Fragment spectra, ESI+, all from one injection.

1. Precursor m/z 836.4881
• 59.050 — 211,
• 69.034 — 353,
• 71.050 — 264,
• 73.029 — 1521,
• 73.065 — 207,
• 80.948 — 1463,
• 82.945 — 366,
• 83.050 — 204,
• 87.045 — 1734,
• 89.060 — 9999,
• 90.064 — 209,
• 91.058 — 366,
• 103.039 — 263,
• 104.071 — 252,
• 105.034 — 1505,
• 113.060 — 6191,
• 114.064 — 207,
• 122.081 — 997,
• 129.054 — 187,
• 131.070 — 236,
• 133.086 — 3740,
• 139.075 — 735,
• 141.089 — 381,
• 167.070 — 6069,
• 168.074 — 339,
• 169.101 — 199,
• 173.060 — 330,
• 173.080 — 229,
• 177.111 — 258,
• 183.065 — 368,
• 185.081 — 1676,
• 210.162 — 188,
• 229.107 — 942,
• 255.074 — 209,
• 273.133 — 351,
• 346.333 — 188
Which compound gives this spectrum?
Small ions: 122.081 C4H12NO3+, 89.060 C4H9O2+, 87.045 C4H7O2+, 73.029 C3H5O2+. Retention time: 7.2 min.

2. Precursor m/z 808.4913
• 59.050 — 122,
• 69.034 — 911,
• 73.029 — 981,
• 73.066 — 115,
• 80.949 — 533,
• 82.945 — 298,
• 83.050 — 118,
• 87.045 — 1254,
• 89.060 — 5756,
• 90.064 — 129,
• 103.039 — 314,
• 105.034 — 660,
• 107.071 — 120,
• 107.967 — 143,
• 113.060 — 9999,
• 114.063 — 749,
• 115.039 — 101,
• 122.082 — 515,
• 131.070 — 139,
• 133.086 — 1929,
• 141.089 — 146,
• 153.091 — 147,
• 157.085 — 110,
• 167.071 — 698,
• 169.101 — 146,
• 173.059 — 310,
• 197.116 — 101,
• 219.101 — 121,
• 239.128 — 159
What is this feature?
[M+NH4]+ of C36H70O18; best candidate, uncertain: C=C(C)C(=O)OCCOCCOCCOCCOCCOCCOCCOCCOCCOCCOCCOCCOCCOCCOCCOCCO. Retention time: 7.2 min.
Candidates for C36H70O18 [M+NH4]+, with the chance of each: C=C(C)C(=O)OCCOCCOCCOCCOCCOCCOCCOCCOCCOCCOCCOCCOCCOCCOCCOCCO: 0.64; none of these: 0.36
Annotated peaks: 69.034 C4H5O+; 73.029 C3H5O2+; 87.045 C4H7O2+; 89.060 C4H9O2+; 105.034 C7H5O+; 113.060 C6H9O2+; 167.071 C9H11O3+

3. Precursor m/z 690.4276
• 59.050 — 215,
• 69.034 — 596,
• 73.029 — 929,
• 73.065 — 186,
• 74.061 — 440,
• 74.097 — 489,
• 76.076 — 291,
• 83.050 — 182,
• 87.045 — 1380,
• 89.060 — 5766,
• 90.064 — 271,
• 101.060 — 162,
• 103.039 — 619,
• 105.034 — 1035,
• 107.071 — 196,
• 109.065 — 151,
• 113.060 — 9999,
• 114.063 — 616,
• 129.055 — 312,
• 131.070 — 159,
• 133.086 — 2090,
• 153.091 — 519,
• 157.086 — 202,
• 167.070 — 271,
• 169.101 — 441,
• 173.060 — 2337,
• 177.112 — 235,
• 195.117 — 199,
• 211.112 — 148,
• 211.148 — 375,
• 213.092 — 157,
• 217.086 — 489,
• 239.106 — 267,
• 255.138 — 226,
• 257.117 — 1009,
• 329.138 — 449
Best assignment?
Small ions: 103.039 C4H7O3+, 89.060 C4H9O2+, 87.045 C4H7O2+, 73.029 C3H5O2+. Retention time: 7.2 min.

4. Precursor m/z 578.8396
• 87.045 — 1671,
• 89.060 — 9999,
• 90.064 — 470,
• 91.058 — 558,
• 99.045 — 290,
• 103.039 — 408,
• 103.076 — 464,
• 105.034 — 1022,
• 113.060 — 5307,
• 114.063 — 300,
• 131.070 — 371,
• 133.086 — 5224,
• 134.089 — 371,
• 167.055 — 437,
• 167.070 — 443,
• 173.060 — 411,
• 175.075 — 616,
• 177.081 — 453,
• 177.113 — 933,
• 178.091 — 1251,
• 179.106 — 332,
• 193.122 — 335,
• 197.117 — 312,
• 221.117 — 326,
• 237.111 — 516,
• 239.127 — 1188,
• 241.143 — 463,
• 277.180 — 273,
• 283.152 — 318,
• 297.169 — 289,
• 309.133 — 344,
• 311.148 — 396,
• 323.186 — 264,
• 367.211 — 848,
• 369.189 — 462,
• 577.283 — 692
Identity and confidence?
Small ions: 89.060 C4H9O2+, 87.045 C4H7O2+. Retention time: 7.2 min.

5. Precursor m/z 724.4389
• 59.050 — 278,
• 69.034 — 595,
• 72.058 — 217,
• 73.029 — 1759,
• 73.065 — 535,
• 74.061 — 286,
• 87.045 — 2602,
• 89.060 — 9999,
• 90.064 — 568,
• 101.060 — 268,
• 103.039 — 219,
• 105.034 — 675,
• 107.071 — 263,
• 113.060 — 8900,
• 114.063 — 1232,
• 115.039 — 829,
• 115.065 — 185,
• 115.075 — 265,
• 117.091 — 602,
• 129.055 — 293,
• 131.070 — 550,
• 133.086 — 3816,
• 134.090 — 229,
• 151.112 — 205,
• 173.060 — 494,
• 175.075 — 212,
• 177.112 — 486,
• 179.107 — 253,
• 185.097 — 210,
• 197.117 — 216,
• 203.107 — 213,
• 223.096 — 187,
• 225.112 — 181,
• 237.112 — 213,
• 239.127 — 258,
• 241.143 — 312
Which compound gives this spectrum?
Small ions: 89.060 C4H9O2+, 87.045 C4H7O2+, 73.029 C3H5O2+. Formula candidates: C35H67NO12P+, score 0.25. Retention time: 7.2 min.

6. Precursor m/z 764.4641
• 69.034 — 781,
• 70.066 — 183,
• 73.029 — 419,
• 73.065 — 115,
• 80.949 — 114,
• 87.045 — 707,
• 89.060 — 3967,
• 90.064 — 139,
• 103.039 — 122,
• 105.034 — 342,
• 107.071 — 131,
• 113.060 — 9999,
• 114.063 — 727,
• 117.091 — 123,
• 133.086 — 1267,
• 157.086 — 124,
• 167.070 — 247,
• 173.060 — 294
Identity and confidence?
Tentatively C=C(C)C(=O)OCCOCCOCCOCCOCCOCCOCCOCCOCCOCCOCCOCCOCCOCCOCCO or a related isomer (C34H66O17, [M+NH4]+). Retention time: 7.2 min.
Candidates for C34H66O17 [M+NH4]+, with the chance of each: C=C(C)C(=O)OCCOCCOCCOCCOCCOCCOCCOCCOCCOCCOCCOCCOCCOCCOCCO: 0.48; none of these: 0.52
Annotated peaks: 69.034 C4H5O+; 73.029 C3H5O2+; 87.045 C4H7O2+; 89.060 C4H9O2+; 113.060 C6H9O2+

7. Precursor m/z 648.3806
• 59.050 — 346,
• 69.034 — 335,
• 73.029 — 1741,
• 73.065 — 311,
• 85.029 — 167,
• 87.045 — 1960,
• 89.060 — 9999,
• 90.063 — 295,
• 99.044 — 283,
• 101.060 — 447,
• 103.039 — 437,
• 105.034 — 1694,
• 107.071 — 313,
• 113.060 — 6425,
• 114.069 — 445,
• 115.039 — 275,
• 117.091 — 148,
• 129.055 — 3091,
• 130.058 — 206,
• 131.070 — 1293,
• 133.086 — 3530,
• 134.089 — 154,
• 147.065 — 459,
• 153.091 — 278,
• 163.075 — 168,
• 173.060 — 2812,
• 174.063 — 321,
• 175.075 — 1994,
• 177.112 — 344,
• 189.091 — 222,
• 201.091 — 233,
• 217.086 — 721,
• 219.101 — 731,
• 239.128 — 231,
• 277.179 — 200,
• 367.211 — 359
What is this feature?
Small ions: 89.060 C4H9O2+, 87.045 C4H7O2+, 73.029 C3H5O2+. Formula candidates: C28H58NO15+, score 0.27. Retention time: 7.2 min.

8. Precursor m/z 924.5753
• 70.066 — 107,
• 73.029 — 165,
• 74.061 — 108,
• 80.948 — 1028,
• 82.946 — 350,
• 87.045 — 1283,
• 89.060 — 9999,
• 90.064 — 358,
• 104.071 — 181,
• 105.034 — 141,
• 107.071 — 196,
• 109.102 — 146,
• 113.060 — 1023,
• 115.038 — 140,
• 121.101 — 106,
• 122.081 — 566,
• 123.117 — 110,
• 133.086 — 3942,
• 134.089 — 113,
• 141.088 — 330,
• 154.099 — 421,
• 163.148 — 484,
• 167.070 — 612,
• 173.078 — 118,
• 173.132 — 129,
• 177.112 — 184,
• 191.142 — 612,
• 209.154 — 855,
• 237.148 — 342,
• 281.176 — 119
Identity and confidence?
Small ions: 122.081 C4H12NO3+, 89.060 C4H9O2+, 87.045 C4H7O2+. Retention time: 7.3 min.

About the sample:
Species: Theonella swinhoei
Instrument: Q Exactive
Strain: yellow chemotype
Data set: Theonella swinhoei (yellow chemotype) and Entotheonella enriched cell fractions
